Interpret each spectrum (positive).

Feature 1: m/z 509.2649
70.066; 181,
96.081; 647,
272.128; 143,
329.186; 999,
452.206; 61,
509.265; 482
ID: Likely formula C29H36N2O6 ([M+H]+, ion C29H37N2O6+). Retention time: 2.1 min.
Peak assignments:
  m/z 509.265 precursor
  m/z 452.206 C26H30NO6+
  m/z 329.186 C19H25N2O3+
  m/z 272.128 C16H18NO3+
  m/z 96.081 C6H10N+
  m/z 70.066 C4H8N+

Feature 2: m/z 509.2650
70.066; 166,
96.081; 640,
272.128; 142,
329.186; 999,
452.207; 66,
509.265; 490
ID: Likely formula C29H36N2O6 ([M+H]+, ion C29H37N2O6+). Retention time: 2.1 min.
Peak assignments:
  m/z 509.265 precursor
  m/z 452.207 C26H30NO6+
  m/z 329.186 C19H25N2O3+
  m/z 272.128 C16H18NO3+
  m/z 96.081 C6H10N+
  m/z 70.066 C4H8N+

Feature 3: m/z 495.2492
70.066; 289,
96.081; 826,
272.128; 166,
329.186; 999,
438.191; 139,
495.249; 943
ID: Ion formula probably C28H35N2O6+. Retention time: 2.0 min.
Peak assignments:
  m/z 495.249 precursor
  m/z 438.191 C25H28NO6+
  m/z 329.186 C19H25N2O3+
  m/z 272.128 C16H18NO3+
  m/z 96.081 C6H10N+
  m/z 70.066 C4H8N+

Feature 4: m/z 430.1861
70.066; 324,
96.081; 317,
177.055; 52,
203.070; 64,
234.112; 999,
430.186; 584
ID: Ion formula probably C23H28NO7+. Another ion of the same compound would help confirm this. Retention time: 2.1 min.
Peak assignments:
  m/z 430.186 precursor
  m/z 234.112 C13H16NO3+
  m/z 203.070 C12H11O3+
  m/z 177.055 C10H9O3+
  m/z 96.081 C6H10N+
  m/z 70.066 C4H8N+

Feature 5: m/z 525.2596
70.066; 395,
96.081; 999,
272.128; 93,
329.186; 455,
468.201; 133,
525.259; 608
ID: Ion formula probably C29H37N2O7+. Retention time: 2.0 min.
Peak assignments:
  m/z 525.259 precursor
  m/z 468.201 C26H30NO7+
  m/z 329.186 C19H25N2O3+
  m/z 272.128 C16H18NO3+
  m/z 96.081 C6H10N+
  m/z 70.066 C4H8N+

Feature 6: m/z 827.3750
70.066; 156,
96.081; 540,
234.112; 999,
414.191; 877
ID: Ion formula probably C46H55N2O12+. Retention time: 2.0 min.
Peak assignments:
  m/z 414.191 C23H28NO6+
  m/z 234.112 C13H16NO3+
  m/z 96.081 C6H10N+
  m/z 70.066 C4H8N+

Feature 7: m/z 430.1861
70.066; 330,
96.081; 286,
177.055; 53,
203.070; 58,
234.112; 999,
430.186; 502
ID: Ion formula probably C23H28NO7+. Another ion of the same compound would help confirm this. Retention time: 2.1 min.
Peak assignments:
  m/z 430.186 precursor
  m/z 234.112 C13H16NO3+
  m/z 203.070 C12H11O3+
  m/z 177.055 C10H9O3+
  m/z 96.081 C6H10N+
  m/z 70.066 C4H8N+

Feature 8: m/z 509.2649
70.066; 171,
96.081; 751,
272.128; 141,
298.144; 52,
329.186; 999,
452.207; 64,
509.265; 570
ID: Likely formula C29H36N2O6 ([M+H]+, ion C29H37N2O6+). Retention time: 2.0 min.
Peak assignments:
  m/z 509.265 precursor
  m/z 452.207 C26H30NO6+
  m/z 329.186 C19H25N2O3+
  m/z 298.144 C18H20NO3+
  m/z 272.128 C16H18NO3+
  m/z 96.081 C6H10N+
  m/z 70.066 C4H8N+

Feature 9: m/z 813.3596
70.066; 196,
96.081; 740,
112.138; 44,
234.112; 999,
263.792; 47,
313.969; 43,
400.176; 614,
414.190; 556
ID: By mass alone: 96.081 C6H10N+, 70.066 C4H8N+. Commonly read as 70.066 (proline immonium), though other structures fit. No confident formula. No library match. Retention time: 2.0 min.

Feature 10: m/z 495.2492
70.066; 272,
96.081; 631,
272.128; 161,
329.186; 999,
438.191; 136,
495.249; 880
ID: Ion formula probably C28H35N2O6+. Retention time: 2.0 min.
Peak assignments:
  m/z 495.249 precursor
  m/z 438.191 C25H28NO6+
  m/z 329.186 C19H25N2O3+
  m/z 272.128 C16H18NO3+
  m/z 96.081 C6H10N+
  m/z 70.066 C4H8N+

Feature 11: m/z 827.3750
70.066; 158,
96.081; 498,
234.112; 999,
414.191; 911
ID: Ion formula probably C46H55N2O12+. Retention time: 2.1 min.
Peak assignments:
  m/z 414.191 C23H28NO6+
  m/z 234.112 C13H16NO3+
  m/z 96.081 C6H10N+
  m/z 70.066 C4H8N+

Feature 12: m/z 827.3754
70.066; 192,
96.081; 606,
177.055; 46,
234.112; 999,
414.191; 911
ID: Ion formula probably C46H55N2O12+. Retention time: 2.0 min.
Peak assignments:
  m/z 414.191 C23H28NO6+
  m/z 234.112 C13H16NO3+
  m/z 177.055 C10H9O3+
  m/z 96.081 C6H10N+
  m/z 70.066 C4H8N+

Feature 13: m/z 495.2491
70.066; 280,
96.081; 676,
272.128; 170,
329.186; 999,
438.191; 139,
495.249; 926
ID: Ion formula probably C28H35N2O6+. Retention time: 2.1 min.
Peak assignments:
  m/z 495.249 precursor
  m/z 438.191 C25H28NO6+
  m/z 329.186 C19H25N2O3+
  m/z 272.128 C16H18NO3+
  m/z 96.081 C6H10N+
  m/z 70.066 C4H8N+

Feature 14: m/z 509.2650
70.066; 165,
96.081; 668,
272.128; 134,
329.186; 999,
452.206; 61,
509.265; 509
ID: Likely formula C29H36N2O6 ([M+H]+, ion C29H37N2O6+). Retention time: 2.1 min.
Peak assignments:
  m/z 509.265 precursor
  m/z 452.206 C26H30NO6+
  m/z 329.186 C19H25N2O3+
  m/z 272.128 C16H18NO3+
  m/z 96.081 C6H10N+
  m/z 70.066 C4H8N+

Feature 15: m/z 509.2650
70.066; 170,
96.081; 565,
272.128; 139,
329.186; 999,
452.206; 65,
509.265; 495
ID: Likely formula C29H36N2O6 ([M+H]+, ion C29H37N2O6+). Retention time: 2.1 min.
Peak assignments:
  m/z 509.265 precursor
  m/z 452.206 C26H30NO6+
  m/z 329.186 C19H25N2O3+
  m/z 272.128 C16H18NO3+
  m/z 96.081 C6H10N+
  m/z 70.066 C4H8N+

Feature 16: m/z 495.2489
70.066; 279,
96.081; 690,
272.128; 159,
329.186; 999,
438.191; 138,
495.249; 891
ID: Ion formula probably C28H35N2O6+. Retention time: 2.0 min.
Peak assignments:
  m/z 495.249 precursor
  m/z 438.191 C25H28NO6+
  m/z 329.186 C19H25N2O3+
  m/z 272.128 C16H18NO3+
  m/z 96.081 C6H10N+
  m/z 70.066 C4H8N+

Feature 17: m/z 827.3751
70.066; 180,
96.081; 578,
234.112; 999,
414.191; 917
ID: Ion formula probably C46H55N2O12+. Retention time: 2.0 min.
Peak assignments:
  m/z 414.191 C23H28NO6+
  m/z 234.112 C13H16NO3+
  m/z 96.081 C6H10N+
  m/z 70.066 C4H8N+

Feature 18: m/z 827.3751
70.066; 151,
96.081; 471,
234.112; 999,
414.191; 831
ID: Ion formula probably C46H55N2O12+. Retention time: 2.1 min.
Peak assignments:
  m/z 414.191 C23H28NO6+
  m/z 234.112 C13H16NO3+
  m/z 96.081 C6H10N+
  m/z 70.066 C4H8N+

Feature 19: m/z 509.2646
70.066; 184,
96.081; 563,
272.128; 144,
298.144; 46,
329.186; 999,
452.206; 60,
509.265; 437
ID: Likely formula C29H36N2O6 ([M+H]+, ion C29H37N2O6+). Retention time: 2.0 min.
Peak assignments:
  m/z 509.265 precursor
  m/z 452.206 C26H30NO6+
  m/z 329.186 C19H25N2O3+
  m/z 298.144 C18H20NO3+
  m/z 272.128 C16H18NO3+
  m/z 96.081 C6H10N+
  m/z 70.066 C4H8N+

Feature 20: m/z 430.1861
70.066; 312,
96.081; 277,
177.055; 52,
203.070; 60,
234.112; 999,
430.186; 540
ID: Ion formula probably C23H28NO7+. Another ion of the same compound would help confirm this. Retention time: 2.1 min.
Peak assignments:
  m/z 430.186 precursor
  m/z 234.112 C13H16NO3+
  m/z 203.070 C12H11O3+
  m/z 177.055 C10H9O3+
  m/z 96.081 C6H10N+
  m/z 70.066 C4H8N+

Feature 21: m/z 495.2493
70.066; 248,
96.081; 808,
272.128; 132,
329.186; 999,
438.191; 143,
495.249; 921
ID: Ion formula probably C28H35N2O6+. Retention time: 2.0 min.
Peak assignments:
  m/z 495.249 precursor
  m/z 438.191 C25H28NO6+
  m/z 329.186 C19H25N2O3+
  m/z 272.128 C16H18NO3+
  m/z 96.081 C6H10N+
  m/z 70.066 C4H8N+

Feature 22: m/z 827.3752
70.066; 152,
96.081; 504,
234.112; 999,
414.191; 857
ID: Ion formula probably C46H55N2O12+. Retention time: 2.0 min.
Peak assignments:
  m/z 414.191 C23H28NO6+
  m/z 234.112 C13H16NO3+
  m/z 96.081 C6H10N+
  m/z 70.066 C4H8N+

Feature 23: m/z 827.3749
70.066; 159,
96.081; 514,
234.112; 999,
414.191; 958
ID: Ion formula probably C46H55N2O12+. Retention time: 2.1 min.
Peak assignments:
  m/z 414.191 C23H28NO6+
  m/z 234.112 C13H16NO3+
  m/z 96.081 C6H10N+
  m/z 70.066 C4H8N+

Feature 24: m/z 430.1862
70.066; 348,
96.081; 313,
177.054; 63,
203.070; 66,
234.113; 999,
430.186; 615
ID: Ion formula probably C23H28NO7+. Another ion of the same compound would help confirm this. Retention time: 2.1 min.
Peak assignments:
  m/z 430.186 precursor
  m/z 234.113 C13H16NO3+
  m/z 203.070 C12H11O3+
  m/z 177.054 C10H9O3+
  m/z 96.081 C6H10N+
  m/z 70.066 C4H8N+

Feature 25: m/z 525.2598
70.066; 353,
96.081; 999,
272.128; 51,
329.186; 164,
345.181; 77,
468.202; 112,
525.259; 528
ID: Ion formula probably C29H37N2O7+. Retention time: 2.0 min.
Peak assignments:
  m/z 525.259 precursor
  m/z 468.202 C26H30NO7+
  m/z 345.181 C19H25N2O4+
  m/z 329.186 C19H25N2O3+
  m/z 272.128 C16H18NO3+
  m/z 96.081 C6H10N+
  m/z 70.066 C4H8N+

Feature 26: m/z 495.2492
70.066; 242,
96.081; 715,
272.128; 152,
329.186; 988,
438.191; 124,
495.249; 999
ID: Ion formula probably C28H35N2O6+. Retention time: 2.1 min.
Peak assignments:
  m/z 495.249 precursor
  m/z 438.191 C25H28NO6+
  m/z 329.186 C19H25N2O3+
  m/z 272.128 C16H18NO3+
  m/z 96.081 C6H10N+
  m/z 70.066 C4H8N+

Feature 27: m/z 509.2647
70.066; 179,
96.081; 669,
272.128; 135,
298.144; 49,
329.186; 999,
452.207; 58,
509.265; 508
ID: Likely formula C29H36N2O6 ([M+H]+, ion C29H37N2O6+). Retention time: 2.0 min.
Peak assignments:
  m/z 509.265 precursor
  m/z 452.207 C26H30NO6+
  m/z 329.186 C19H25N2O3+
  m/z 298.144 C18H20NO3+
  m/z 272.128 C16H18NO3+
  m/z 96.081 C6H10N+
  m/z 70.066 C4H8N+

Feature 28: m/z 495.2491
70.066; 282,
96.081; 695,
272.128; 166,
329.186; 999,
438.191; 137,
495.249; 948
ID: Ion formula probably C28H35N2O6+. Retention time: 2.1 min.
Peak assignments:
  m/z 495.249 precursor
  m/z 438.191 C25H28NO6+
  m/z 329.186 C19H25N2O3+
  m/z 272.128 C16H18NO3+
  m/z 96.081 C6H10N+
  m/z 70.066 C4H8N+

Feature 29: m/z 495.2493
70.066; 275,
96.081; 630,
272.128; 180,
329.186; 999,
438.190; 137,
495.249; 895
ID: Ion formula probably C28H35N2O6+. Retention time: 2.1 min.
Peak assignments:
  m/z 495.249 precursor
  m/z 438.190 C25H28NO6+
  m/z 329.186 C19H25N2O3+
  m/z 272.128 C16H18NO3+
  m/z 96.081 C6H10N+
  m/z 70.066 C4H8N+

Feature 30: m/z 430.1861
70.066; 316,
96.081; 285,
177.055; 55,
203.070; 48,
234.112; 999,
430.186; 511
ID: Ion formula probably C23H28NO7+. Another ion of the same compound would help confirm this. Retention time: 2.0 min.
Peak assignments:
  m/z 430.186 precursor
  m/z 234.112 C13H16NO3+
  m/z 203.070 C12H11O3+
  m/z 177.055 C10H9O3+
  m/z 96.081 C6H10N+
  m/z 70.066 C4H8N+

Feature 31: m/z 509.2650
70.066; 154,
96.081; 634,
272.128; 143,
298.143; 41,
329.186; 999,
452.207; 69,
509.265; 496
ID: Likely formula C29H36N2O6 ([M+H]+, ion C29H37N2O6+). Retention time: 2.0 min.
Peak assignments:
  m/z 509.265 precursor
  m/z 452.207 C26H30NO6+
  m/z 329.186 C19H25N2O3+
  m/z 298.143 C18H20NO3+
  m/z 272.128 C16H18NO3+
  m/z 96.081 C6H10N+
  m/z 70.066 C4H8N+

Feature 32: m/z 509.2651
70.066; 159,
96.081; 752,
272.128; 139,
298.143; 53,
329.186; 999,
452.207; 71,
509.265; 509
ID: Likely formula C29H36N2O6 ([M+H]+, ion C29H37N2O6+). Retention time: 2.0 min.
Peak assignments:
  m/z 509.265 precursor
  m/z 452.207 C26H30NO6+
  m/z 329.186 C19H25N2O3+
  m/z 298.143 C18H20NO3+
  m/z 272.128 C16H18NO3+
  m/z 96.081 C6H10N+
  m/z 70.066 C4H8N+

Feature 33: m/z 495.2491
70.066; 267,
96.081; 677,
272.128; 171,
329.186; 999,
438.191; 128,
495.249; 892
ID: Ion formula probably C28H35N2O6+. Retention time: 2.1 min.
Peak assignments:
  m/z 495.249 precursor
  m/z 438.191 C25H28NO6+
  m/z 329.186 C19H25N2O3+
  m/z 272.128 C16H18NO3+
  m/z 96.081 C6H10N+
  m/z 70.066 C4H8N+

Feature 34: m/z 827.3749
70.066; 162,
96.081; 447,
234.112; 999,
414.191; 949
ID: Ion formula probably C46H55N2O12+. Retention time: 2.1 min.
Peak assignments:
  m/z 414.191 C23H28NO6+
  m/z 234.112 C13H16NO3+
  m/z 96.081 C6H10N+
  m/z 70.066 C4H8N+

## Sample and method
Sample origin: Areca catechu
MS platform: Orbitrap Fusion
Material: leaf
Setting: botanical garden, adult live plants
Title: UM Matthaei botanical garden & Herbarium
